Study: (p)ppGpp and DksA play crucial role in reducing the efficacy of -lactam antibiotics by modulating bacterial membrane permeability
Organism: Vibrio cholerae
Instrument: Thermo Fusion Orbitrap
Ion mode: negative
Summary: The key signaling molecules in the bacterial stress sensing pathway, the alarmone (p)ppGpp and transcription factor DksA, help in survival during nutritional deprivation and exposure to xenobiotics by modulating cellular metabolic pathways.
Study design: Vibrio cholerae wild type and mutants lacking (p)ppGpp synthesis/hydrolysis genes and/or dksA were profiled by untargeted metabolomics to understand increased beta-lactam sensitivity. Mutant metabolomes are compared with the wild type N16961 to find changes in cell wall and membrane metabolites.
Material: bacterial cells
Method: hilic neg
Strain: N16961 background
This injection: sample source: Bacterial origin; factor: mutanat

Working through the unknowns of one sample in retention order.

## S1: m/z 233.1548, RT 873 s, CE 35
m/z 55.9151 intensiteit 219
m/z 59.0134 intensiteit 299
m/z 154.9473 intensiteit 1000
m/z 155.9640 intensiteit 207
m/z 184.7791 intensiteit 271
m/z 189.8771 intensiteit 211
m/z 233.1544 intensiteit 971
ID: Composition C15H21O2-; not identified further. This scan alone may not settle the call. Some main peaks are unassigned, so the spectrum may be mixed.

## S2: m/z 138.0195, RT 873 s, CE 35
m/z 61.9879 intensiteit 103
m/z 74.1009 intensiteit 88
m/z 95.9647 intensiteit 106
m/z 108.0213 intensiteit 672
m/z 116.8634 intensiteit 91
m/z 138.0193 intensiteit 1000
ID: Composition C6H4NO3-; not identified further.

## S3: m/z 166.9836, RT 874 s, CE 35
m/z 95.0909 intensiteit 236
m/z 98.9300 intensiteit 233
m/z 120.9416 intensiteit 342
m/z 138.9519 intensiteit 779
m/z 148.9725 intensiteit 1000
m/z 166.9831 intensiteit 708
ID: Likely inorganic or metal-containing ion.

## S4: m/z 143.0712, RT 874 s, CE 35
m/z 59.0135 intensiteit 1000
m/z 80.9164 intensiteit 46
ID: C7H11O3-; most likely C7H12O3 as [M-H]-. No structure assigned. The spectrum may be mixed.
Peak formulas, by exact mass: m/z 59.0135 C2H3O2- loss of C5H8O

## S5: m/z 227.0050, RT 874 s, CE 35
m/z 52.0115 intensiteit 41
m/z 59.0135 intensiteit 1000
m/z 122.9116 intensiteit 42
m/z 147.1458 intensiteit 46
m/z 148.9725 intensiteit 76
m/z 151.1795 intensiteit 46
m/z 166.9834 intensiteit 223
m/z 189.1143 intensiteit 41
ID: Precursor loses C2H4O2 to 166.9834. Formula: undetermined. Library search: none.

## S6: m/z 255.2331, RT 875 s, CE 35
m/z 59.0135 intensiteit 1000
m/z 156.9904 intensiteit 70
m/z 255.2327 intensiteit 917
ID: C16H31O2-; most likely C16H32O2 as [M-H]-. No structure assigned.
Peak formulas, by exact mass: m/z 59.0135 C2H3O2- loss of C14H28 | m/z 255.2327 C16H31O2- precursor
Chance of each structure for C16H32O2 [M-H]-: Tetradecyl acetate, CCCCCCCCCCCCCCOC(C)=O (0.14) | tetradecan-2-yl acetate, CCCCCCCCCCCCC(C)OC(C)=O (0.03) | not listed (0.83)

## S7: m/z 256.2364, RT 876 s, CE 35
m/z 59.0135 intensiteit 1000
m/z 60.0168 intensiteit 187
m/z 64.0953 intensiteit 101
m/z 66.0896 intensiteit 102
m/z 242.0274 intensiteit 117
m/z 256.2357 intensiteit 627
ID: C16H31O2-; most likely C16H32O2 as [M-H]-. No structure assigned. The selected precursor is its M+1 isotope peak.

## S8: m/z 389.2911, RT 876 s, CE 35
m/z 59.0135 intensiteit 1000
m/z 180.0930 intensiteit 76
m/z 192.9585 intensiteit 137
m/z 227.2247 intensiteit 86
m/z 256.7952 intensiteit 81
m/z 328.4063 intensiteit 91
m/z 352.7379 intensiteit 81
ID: Best ion formula, uncertain: C21H41O6-.
Peak formulas, by exact mass: m/z 59.0135 C2H3O2-

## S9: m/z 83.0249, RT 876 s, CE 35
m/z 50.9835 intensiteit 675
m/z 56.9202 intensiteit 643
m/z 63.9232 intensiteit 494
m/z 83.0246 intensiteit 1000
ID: Best ion formula, uncertain: C3H3N2O-. This scan alone may not settle the call. Some main peaks are unassigned, so the spectrum may be mixed.

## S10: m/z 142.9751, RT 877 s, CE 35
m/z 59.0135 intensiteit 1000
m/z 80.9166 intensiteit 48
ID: Best ion formula, uncertain: C2H4ClO5-. This ion alone may not settle the call. The spectrum may be mixed.

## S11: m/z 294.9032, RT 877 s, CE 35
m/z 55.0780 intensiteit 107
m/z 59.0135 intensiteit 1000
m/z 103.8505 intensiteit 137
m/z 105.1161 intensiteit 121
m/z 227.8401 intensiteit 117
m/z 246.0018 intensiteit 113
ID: Likely salt cluster ion: C4H6O8ClK2-. This scan alone may not settle the call.

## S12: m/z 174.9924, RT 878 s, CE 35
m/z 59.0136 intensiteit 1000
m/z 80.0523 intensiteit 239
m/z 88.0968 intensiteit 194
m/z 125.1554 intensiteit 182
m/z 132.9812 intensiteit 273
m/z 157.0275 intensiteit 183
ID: Precursor loses C2H2O to 132.9812. Formula: undetermined. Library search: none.

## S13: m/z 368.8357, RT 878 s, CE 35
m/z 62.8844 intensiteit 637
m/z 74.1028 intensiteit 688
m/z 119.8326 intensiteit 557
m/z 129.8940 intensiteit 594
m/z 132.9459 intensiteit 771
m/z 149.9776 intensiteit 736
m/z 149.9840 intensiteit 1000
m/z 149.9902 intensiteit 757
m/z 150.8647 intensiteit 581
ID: Likely inorganic or metal-containing ion.

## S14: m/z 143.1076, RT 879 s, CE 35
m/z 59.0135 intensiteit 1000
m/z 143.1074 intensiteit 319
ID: C8H15O2-; most likely C8H16O2 as [M-H]-. No structure assigned.
Peak formulas, by exact mass: m/z 59.0135 C2H3O2- loss of C6H12 | m/z 143.1074 C8H15O2- precursor
Chance of each structure for C8H16O2 [M-H]-: Hexyl acetate, CCCCCCOC(C)=O (0.15) | octanoate, CCCCCCCC(=O)O (0.10) | not listed (0.75)

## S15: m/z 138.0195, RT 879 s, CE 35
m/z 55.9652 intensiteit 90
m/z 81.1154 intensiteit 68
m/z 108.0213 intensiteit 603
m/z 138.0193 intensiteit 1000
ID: C6H4NO3-; most likely C6H5NO3 as [M-H]-. No structure assigned.

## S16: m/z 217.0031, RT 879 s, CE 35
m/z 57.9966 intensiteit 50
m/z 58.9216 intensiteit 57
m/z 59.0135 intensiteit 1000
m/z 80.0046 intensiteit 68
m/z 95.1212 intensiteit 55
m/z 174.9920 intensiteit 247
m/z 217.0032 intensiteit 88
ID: Precursor loses C2H2O to 174.9920. Formula: undetermined. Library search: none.

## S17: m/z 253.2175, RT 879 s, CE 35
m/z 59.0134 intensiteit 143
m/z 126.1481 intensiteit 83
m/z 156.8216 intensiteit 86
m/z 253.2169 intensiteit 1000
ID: Best ion formula, uncertain: C16H29O2-.

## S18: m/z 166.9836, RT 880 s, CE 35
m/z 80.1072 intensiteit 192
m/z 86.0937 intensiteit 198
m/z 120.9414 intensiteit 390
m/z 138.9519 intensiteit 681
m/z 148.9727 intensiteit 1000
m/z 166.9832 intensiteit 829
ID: Likely inorganic or metal-containing ion.

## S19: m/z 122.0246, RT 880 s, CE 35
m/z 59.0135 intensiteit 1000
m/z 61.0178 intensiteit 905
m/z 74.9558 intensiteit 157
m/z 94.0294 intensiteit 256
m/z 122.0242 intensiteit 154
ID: C6H4NO2-; most likely C6H5NO2 as [M-H]-. No structure assigned.

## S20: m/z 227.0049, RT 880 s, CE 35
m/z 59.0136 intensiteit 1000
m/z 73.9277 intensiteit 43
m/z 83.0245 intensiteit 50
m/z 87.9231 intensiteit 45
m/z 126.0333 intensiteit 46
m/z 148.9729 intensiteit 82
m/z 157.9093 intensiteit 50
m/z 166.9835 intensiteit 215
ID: Precursor loses C2H4O2 to 166.9835. Tentative formulas, best first: C6H11O5S2- (62% of fragment height). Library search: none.

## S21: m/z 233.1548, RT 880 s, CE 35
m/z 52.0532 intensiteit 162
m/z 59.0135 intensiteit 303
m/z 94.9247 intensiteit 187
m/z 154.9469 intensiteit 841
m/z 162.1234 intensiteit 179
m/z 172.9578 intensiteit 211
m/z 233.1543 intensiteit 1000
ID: Best ion formula, uncertain: C15H21O2-. This scan alone may not settle the call.

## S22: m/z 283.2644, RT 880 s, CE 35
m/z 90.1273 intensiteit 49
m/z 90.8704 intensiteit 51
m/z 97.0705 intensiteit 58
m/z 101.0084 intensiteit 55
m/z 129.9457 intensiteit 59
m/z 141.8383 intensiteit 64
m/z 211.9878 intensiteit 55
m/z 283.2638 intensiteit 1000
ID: Best ion formula, uncertain: C18H35O2-.

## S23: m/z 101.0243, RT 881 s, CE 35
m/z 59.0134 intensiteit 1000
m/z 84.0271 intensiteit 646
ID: Composition C4H5O3-; not identified further. This scan alone may not settle the call.
Peak formulas, by exact mass: m/z 59.0134 C2H3O2- loss of C2H2O

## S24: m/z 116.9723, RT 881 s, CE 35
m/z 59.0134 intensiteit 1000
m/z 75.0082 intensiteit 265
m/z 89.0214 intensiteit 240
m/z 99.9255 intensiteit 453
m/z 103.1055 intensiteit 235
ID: Formula: undetermined. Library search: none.

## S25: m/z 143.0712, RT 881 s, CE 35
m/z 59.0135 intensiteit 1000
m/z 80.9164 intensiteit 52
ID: C7H11O3-; most likely C7H12O3 as [M-H]-. No structure assigned. The spectrum may be mixed.
Peak formulas, by exact mass: m/z 59.0135 C2H3O2- loss of C5H8O
